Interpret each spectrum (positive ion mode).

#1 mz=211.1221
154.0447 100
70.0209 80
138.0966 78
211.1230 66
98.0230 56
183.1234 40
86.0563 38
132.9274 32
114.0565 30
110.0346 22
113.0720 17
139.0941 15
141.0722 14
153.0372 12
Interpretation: Unassigned. Observed at 0.7 min.

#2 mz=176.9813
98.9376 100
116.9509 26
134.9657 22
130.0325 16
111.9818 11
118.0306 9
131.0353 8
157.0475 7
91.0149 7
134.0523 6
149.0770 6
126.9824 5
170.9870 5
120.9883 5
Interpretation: Likely inorganic or metal-containing ion. Observed at 1.0 min.

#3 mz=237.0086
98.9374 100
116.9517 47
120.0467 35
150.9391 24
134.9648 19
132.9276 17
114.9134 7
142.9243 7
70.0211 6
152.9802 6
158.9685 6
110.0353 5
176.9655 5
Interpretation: Likely inorganic or metal-containing ion. Observed at 1.4 min.

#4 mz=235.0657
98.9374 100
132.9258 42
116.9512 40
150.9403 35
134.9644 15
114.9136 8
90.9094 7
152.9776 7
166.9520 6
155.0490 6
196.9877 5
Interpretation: Likely inorganic or metal-containing ion. Observed at 1.7 min.

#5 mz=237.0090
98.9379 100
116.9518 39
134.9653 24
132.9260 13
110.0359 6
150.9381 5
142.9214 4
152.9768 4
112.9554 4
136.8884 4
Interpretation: Likely inorganic or metal-containing ion. Observed at 1.8 min.

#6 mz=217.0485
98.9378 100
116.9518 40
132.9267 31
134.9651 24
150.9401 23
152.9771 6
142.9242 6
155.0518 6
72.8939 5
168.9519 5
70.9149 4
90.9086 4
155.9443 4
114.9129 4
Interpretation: Likely inorganic or metal-containing ion. Observed at 2.0 min.

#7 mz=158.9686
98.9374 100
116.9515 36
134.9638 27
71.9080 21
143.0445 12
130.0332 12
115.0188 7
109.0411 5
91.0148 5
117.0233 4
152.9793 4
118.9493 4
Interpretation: Likely inorganic or metal-containing ion. Observed at 2.0 min.

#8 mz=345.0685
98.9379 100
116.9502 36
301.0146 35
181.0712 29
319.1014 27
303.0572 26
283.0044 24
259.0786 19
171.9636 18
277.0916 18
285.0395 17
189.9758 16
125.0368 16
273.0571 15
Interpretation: Precursor loses C2H2O to 303.0572. Observed at 2.2 min.

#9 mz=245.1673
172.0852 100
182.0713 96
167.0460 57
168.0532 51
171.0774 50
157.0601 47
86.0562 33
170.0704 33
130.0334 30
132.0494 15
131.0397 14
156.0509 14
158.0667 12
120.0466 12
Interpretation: Unknown. Observed at 2.4 min.

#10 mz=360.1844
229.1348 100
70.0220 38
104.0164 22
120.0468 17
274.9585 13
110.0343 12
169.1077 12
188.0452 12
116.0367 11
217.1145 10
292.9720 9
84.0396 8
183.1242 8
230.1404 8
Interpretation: Low-mass fragments fit 169.1077 C7H13N4O+, 110.0343 C4H4N3O+. Observed at 2.6 min.

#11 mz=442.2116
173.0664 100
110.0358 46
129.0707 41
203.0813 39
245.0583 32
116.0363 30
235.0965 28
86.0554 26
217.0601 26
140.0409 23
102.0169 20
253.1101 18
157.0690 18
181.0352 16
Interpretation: Low-mass fragments fit 129.0707 C10H9+. Observed at 2.6 min.

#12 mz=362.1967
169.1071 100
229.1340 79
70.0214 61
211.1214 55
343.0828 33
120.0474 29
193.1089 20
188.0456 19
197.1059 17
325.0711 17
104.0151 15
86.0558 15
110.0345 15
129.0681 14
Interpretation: Low-mass fragments fit 110.0345 C4H4N3O+. Observed at 2.7 min.

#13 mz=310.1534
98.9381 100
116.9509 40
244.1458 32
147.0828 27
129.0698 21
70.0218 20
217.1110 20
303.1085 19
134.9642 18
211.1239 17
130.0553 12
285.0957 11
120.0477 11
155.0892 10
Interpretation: Low-mass fragments fit 129.0698 C10H9+. Observed at 2.7 min.

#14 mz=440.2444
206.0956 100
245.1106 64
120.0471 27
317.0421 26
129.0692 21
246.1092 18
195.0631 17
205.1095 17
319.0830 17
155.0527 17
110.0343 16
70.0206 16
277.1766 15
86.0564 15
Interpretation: Low-mass fragments fit 129.0692 C10H9+, 110.0343 C4H4N3O+. Observed at 2.8 min.

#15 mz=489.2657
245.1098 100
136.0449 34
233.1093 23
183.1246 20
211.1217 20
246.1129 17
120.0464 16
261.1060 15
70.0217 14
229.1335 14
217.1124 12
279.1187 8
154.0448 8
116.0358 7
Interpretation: Unassigned. Observed at 2.8 min.

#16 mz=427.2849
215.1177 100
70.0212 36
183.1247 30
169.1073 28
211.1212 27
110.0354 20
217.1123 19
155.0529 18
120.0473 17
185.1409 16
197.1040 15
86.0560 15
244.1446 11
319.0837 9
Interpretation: No confident match or formula. Observed at 2.8 min.

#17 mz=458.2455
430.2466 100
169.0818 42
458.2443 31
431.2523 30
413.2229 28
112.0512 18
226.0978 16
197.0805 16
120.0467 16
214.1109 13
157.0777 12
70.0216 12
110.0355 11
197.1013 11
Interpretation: Precursor loses CH3NO to 413.2229. Observed at 3.0 min.

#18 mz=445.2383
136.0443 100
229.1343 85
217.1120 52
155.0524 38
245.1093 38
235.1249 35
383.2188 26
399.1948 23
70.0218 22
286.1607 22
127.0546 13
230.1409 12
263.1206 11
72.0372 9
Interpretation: Likely magnesium adduct ion: MgC17H38N2O8Na+. Observed at 3.4 min.

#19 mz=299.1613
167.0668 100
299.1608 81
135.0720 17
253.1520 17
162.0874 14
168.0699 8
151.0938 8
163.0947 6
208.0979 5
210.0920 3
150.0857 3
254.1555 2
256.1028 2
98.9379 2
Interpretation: Formula candidates: C14H23N2O5+, score 0.30. Observed at 3.4 min.

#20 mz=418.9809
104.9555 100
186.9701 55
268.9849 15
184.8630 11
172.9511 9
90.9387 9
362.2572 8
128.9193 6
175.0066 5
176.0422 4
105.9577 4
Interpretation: Likely inorganic or metal-containing ion. Observed at 6.4 min.

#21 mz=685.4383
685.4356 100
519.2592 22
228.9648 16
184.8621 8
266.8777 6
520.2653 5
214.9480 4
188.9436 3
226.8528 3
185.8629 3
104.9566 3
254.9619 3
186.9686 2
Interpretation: Ion formula probably C42H63NaO4P+. Another ion of the same compound would help confirm this. Observed at 6.4 min.

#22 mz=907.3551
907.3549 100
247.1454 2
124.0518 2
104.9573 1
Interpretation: Ion formula probably C42H60NaO20+. A better scan would help confirm this. Observed at 6.6 min.
Fragment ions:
- 124.0518 = C7H8O2+•
- 907.3549 = C42H60NaO20+ precursor

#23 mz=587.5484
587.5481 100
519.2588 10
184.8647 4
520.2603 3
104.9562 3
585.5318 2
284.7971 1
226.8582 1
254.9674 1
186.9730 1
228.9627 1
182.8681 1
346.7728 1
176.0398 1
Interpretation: Likely inorganic or metal-containing ion. A better scan would help confirm this. Observed at 7.0 min.

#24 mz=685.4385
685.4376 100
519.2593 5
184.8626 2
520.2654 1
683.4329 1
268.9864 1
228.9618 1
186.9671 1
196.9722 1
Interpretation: Ion formula probably C42H63NaO4P+. Another ion of the same compound would help confirm this. Observed at 7.2 min.

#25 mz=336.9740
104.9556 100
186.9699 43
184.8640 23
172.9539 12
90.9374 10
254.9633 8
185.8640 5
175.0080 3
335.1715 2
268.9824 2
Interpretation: Likely inorganic or metal-containing ion. Observed at 7.3 min.

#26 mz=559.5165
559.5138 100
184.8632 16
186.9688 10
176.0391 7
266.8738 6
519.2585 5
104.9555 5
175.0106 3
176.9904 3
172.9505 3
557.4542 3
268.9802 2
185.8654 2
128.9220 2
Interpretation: Likely inorganic or metal-containing ion. Observed at 7.5 min.

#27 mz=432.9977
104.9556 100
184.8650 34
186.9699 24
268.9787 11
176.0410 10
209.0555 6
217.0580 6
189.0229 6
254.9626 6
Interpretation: Likely inorganic or metal-containing ion. Observed at 7.6 min.

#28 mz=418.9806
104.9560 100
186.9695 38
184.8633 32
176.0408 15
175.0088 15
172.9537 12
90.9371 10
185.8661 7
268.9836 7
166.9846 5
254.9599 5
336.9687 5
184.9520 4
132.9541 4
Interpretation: Likely inorganic or metal-containing ion. Observed at 7.8 min.

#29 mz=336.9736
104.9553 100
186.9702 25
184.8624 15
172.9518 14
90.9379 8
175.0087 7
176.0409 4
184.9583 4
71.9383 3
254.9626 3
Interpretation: Likely inorganic or metal-containing ion. Observed at 7.8 min.

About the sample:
Organism or sample type: Paenibacillus
Acquired on: impact HD
Preparation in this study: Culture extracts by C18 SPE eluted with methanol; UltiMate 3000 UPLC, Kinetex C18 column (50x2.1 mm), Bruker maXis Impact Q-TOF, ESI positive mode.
Treatment: coffee extract
Time: 96 h
Medium: BHI
Material: bacterial culture extract
Data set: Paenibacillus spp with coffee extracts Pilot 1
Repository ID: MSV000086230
